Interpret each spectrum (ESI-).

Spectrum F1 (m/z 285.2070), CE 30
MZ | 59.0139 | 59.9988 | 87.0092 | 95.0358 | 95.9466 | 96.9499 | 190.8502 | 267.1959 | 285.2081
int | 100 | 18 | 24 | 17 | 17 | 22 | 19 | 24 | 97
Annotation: The ion is C16H29O4-. A better scan would help confirm this. (p = 0.97) The spectrum may be mixed. Elutes at 1044 s.
Peak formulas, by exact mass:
  285.2081 = C16H29O4- (precursor)
  267.1959 = C16H27O3- (H2O lost)
  95.0358 = C2H7O4-
  87.0092 = C3H3O3-
  59.0139 = C2H3O2-

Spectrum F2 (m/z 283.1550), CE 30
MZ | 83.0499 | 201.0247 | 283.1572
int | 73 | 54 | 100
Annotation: The ion is C15H23O5-. A better scan would help confirm this. (p = 0.96) The spectrum may be mixed. Elutes at 1044 s.
Peak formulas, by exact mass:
  283.1572 = C15H23O5- (precursor)
  83.0499 = C5H7O-

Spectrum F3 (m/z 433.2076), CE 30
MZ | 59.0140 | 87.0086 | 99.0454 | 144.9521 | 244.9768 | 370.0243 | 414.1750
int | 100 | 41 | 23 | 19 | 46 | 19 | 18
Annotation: Ion formula probably C20H33O10-. A better scan would help confirm this. (p = 0.88) The spectrum may be mixed. Elutes at 1043 s.
Peak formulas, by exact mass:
  99.0454 = C5H7O2-
  87.0086 = C3H3O3-
  59.0140 = C2H3O2-

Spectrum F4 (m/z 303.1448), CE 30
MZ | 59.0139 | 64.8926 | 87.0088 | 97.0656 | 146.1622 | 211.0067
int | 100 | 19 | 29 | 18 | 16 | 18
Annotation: The ion is C14H23O7-. A better scan would help confirm this. (p = 0.96) The spectrum may be mixed. Elutes at 1044 s.
Peak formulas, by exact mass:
  97.0656 = C6H9O-
  87.0088 = C3H3O3-
  59.0139 = C2H3O2-

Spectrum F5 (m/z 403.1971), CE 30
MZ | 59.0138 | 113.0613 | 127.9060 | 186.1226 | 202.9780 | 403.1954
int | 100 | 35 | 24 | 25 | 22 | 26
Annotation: The ion is C19H31O9-. A better scan would help confirm this. (p = 0.97) The spectrum may be mixed. Elutes at 1042 s.
Peak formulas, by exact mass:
  403.1954 = C19H31O9- (precursor)
  113.0613 = C6H9O2-
  59.0138 = C2H3O2-

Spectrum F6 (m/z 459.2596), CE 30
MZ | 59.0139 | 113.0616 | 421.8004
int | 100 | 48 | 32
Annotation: Ion formula probably C23H39O9-. (p = 0.64) The spectrum may be mixed. Elutes at 1044 s.
Peak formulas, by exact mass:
  113.0616 = C6H9O2-
  59.0139 = C2H3O2-

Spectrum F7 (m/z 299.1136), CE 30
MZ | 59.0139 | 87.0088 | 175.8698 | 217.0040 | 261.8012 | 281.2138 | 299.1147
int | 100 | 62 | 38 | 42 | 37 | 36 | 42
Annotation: Ion formula probably C14H19O7-. A better scan would help confirm this. (p = 0.88) The spectrum may be mixed. Elutes at 1044 s.
Peak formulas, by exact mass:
  299.1147 = C14H19O7- (precursor)
  87.0088 = C3H3O3-
  59.0139 = C2H3O2-

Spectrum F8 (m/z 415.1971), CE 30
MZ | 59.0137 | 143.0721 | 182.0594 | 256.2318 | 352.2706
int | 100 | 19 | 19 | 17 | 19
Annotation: The ion is C20H31O9-. A better scan would help confirm this. (p = 0.94) The spectrum may be mixed. Elutes at 1042 s.
Peak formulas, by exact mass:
  182.0594 = C9H10O4-•
  143.0721 = C7H11O3-
  59.0137 = C2H3O2-

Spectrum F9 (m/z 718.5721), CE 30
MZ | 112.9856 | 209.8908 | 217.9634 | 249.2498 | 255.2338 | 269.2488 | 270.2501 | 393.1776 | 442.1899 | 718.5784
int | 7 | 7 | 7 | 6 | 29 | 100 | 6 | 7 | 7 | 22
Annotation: A weak lead: PE O-35:0, C40H82NO7P, [M-H]-. A better scan would help confirm this. (p = 0.60) The spectrum may be mixed. Elutes at 1042 s.
Peak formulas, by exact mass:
  718.5784 = C40H81NO7P- (precursor)
  269.2488 = C17H33O2-
  255.2338 = C16H31O2-

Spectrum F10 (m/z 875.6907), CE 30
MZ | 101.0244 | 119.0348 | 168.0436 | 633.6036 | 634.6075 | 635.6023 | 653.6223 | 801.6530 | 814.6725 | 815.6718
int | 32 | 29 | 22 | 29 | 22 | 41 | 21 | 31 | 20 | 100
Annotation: Precursor loses C2H4O2 to 815.6718. No confident formula. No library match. The spectrum may be mixed. Elutes at 1043 s.

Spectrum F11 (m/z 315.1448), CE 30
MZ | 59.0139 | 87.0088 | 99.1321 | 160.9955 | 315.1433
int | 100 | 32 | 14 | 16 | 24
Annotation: The ion is C15H23O7-. A better scan would help confirm this. (p = 0.91). Elutes at 1043 s.
Peak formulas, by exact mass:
  315.1433 = C15H23O7- (precursor)
  87.0088 = C3H3O3-
  59.0139 = C2H3O2-

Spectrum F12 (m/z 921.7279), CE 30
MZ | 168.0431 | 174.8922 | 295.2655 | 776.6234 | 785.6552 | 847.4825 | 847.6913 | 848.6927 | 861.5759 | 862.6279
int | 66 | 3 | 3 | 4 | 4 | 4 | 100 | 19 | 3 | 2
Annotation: A weak lead: SM 43:0;O4, C48H99N2O8P, [M+CH3COO]-. (p = 0.65). Elutes at 1042 s.
Peak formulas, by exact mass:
  847.6913 = C47H96N2O8P- (C3H6O2 lost)
  168.0431 = C4H11NO4P-

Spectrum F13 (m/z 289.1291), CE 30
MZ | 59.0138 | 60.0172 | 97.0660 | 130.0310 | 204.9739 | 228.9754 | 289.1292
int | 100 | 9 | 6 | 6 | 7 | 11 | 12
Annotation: Ion formula probably C13H21O7-. A better scan would help confirm this. (p = 0.89) The spectrum may be mixed. Elutes at 1043 s.
Peak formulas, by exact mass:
  289.1292 = C13H21O7- (precursor)
  97.0660 = C6H9O-
  59.0138 = C2H3O2-

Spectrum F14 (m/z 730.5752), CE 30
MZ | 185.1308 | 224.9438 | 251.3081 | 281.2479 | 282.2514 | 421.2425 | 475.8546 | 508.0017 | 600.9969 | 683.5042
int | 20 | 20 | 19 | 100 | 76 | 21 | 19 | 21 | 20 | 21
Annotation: A weak lead: PC O-33:1, C41H82NO7P, [M-H]-. Some main peaks are unassigned, so the spectrum may be mixed. The spectrum may be mixed. Elutes at 1042 s.

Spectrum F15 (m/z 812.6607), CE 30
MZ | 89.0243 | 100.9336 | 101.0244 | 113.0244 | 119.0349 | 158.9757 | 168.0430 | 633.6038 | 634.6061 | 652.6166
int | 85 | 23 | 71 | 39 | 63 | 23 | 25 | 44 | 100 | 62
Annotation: Probably HexCer 41:1;O3, C47H91NO9, as [M-H]-. (p = 0.82). Elutes at 1043 s.
Peak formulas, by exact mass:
  652.6166 = C45H80O2-•
  634.6061 = C45H78O-•
  168.0430 = C8H8O4-•
  119.0349 = C4H7O4-
  113.0244 = C5H5O3-
  101.0244 = C4H5O3-
  89.0243 = C3H5O3-

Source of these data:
Species: Caenorhabditis elegans
Instrument: Thermo Orbitrap ID-X Tribrid
Preparation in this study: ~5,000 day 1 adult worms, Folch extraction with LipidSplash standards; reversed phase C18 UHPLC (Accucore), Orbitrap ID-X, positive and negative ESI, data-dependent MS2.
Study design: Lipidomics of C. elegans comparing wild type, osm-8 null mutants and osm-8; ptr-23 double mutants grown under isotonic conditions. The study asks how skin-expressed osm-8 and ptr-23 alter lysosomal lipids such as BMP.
Material: whole worms (day 1 adults)
Medium: NGM plates with OP50, 51 mM NaCl
Method: negative mode lipidomics, C18
Time: day 1 adult
Genotype: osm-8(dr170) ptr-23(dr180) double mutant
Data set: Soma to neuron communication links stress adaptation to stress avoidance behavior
